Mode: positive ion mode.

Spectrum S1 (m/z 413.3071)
81.0701; 20 = C6H9+ | 95.0856; 22 = C7H11+ | 107.0857; 16 = C8H11+ | 109.1014; 20 = C8H13+ | 121.1012; 15 | 123.0805; 15 = C8H11O+ | 133.1014; 12 = C10H13+ | 147.1169; 13 = C11H15+ | 157.1013; 12 = C12H13+ | 159.1168; 14 = C12H15+ | 161.1329; 12 = C12H17+ | 258.1700; 100 | 395.2947; 24 = C27H39O2+ loss of H2O | 413.3036; 45 = precursor
Call: The ion is C27H41O3+. This scan alone may not settle the call. RT = 4.2 min

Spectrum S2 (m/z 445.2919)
81.0701; 27 = C6H9+ | 95.0857; 33 = C7H11+ | 107.0856; 29 = C8H11+ | 109.1012; 36 = C8H13+ | 121.1014; 23 | 123.1169; 19 = C9H15+ | 147.1170; 25 = C11H15+ | 159.1169; 19 = C12H15+ | 165.1276; 37 = C11H17O+ | 399.2897; 94 = C26H39O3+ loss of CH2O2 | 400.2935; 30 | 427.2792; 100 | 428.2818; 32 | 445.2963; 31 = precursor
Call: The ion is C27H41O5+. This scan alone may not settle the call. RT = 4.3 min

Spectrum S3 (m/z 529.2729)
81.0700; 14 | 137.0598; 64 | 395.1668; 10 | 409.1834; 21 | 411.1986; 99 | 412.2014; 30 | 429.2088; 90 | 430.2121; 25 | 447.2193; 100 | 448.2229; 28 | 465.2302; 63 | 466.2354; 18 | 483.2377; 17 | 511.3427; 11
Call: Small ions: 81.0700 C6H9+. No confident formula. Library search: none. RT = 4.4 min

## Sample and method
Sample origin: Rattus norvegicus
MS platform: Q Exactive
Study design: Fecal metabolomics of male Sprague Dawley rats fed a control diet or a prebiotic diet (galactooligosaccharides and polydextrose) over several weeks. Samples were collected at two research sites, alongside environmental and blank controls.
This injection: material: feces
Title: ONR RatStudy
Keywords: Sleep Deprivation
